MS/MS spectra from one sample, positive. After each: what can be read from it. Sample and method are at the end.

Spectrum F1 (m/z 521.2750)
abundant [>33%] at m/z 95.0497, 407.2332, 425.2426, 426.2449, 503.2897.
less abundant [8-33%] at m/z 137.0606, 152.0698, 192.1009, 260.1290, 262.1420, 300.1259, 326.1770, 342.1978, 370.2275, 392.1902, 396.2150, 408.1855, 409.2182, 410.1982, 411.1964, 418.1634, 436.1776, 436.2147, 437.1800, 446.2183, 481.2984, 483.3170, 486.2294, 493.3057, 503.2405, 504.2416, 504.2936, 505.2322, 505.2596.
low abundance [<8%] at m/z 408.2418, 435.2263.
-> By mass alone: 137.0606 C8H9O2+, 95.0497 C6H7O+. Retention 4.6 min.

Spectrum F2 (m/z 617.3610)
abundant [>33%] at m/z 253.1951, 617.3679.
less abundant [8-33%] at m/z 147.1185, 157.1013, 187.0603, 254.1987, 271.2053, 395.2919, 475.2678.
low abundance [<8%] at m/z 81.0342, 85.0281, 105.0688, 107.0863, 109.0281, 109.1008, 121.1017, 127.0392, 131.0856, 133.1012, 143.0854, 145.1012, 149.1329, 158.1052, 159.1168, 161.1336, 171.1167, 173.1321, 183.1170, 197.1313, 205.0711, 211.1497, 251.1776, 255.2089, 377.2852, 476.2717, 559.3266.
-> By mass alone: 171.1167 C13H15+, 159.1168 C12H15+, 157.1013 C12H13+, 145.1012 C11H13+, 127.0392 C6H7O3+, 121.1017 C9H13+. Retention 4.6 min.

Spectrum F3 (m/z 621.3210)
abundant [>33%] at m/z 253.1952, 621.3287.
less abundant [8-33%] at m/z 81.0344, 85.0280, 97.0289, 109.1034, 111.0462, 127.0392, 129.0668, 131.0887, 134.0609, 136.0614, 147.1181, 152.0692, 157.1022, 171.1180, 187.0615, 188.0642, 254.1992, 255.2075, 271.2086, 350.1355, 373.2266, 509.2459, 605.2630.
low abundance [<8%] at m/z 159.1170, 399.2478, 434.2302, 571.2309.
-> By mass alone: 171.1180 C13H15+, 159.1170 C12H15+, 157.1022 C12H13+, 127.0392 C6H7O3+, 97.0289 C5H5O2+, 85.0280 C4H5O2+, 81.0344 C5H5O+. Retention 4.6 min.

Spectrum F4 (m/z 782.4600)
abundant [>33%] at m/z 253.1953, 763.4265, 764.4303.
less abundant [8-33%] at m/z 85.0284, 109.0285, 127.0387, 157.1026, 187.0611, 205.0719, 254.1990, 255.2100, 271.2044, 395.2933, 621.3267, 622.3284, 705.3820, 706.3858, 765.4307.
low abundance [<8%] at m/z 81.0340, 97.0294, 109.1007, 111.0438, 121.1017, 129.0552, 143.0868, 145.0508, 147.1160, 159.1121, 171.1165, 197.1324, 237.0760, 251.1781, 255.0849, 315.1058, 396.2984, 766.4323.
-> By mass alone: 171.1165 C13H15+, 129.0552 C6H9O3+, 109.1007 C8H13+, 109.0285 C6H5O2+, 85.0284 C4H5O2+, 81.0340 C5H5O+. Retention 4.7 min.

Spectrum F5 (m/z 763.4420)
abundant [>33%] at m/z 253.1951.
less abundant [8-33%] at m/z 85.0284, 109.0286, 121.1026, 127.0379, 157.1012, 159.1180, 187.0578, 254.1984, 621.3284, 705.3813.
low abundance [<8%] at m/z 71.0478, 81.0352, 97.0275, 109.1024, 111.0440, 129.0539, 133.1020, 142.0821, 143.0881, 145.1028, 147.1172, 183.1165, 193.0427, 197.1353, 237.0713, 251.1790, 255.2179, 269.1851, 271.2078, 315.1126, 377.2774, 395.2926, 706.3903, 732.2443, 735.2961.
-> By mass alone: 157.1012 C12H13+, 147.1172 C11H15+, 109.0286 C6H5O2+, 85.0284 C4H5O2+. Retention 4.7 min.

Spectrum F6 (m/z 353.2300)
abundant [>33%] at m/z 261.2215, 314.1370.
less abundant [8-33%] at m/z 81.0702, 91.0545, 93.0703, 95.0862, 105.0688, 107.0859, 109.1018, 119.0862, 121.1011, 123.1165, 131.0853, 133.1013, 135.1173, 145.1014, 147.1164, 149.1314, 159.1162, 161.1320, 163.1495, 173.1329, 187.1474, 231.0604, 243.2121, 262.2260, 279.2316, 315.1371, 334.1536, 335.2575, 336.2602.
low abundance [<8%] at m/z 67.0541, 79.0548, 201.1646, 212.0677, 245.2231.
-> By mass alone: 173.1329 C13H17+, 147.1164 C11H15+, 145.1014 C11H13+, 135.1173 C10H15+, 133.1013 C10H13+, 131.0853 C10H11+, 123.1165 C9H15+, 121.1011 C9H13+, 119.0862 C9H11+, 109.1018 C8H13+, 107.0859 C8H11+, 95.0862 C7H11+, 93.0703 C7H9+, 91.0545 C7H7+, 81.0702 C6H9+, 79.0548 C6H7+, 67.0541 C5H7+. Retention 4.8 min.

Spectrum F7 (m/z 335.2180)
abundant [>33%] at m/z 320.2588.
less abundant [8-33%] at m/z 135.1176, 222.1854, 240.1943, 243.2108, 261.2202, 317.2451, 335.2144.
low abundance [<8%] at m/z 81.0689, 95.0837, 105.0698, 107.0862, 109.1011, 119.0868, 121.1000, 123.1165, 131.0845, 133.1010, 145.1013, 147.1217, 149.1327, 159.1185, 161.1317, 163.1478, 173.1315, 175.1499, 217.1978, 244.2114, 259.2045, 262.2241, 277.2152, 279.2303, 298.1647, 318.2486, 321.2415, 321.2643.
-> By mass alone: 163.1478 C12H19+, 149.1327 C11H17+, 135.1176 C10H15+, 133.1010 C10H13+, 123.1165 C9H15+, 109.1011 C8H13+, 105.0698 C8H9+. Retention 4.8 min.

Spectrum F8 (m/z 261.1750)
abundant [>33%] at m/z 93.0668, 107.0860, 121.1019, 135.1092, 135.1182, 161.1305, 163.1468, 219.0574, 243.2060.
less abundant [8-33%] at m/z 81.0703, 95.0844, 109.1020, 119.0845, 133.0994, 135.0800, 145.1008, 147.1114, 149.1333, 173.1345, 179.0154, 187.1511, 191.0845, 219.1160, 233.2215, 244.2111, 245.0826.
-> By mass alone: 109.1020 C8H13+, 81.0703 C6H9+. Retention 4.8 min.

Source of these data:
Species: Lecanicillium psalliotae
Instrument: Xevo TQ MS
Study design: Pure cultures of the hyperparasitic fungus Lecanicillium psalliotae were grown on different solid substrates (oats, brown rice, white rice, coffee) to compare their metabolite profiles. Runs include blanks and a pooled QC.
Medium: oats
Strain: H35
Data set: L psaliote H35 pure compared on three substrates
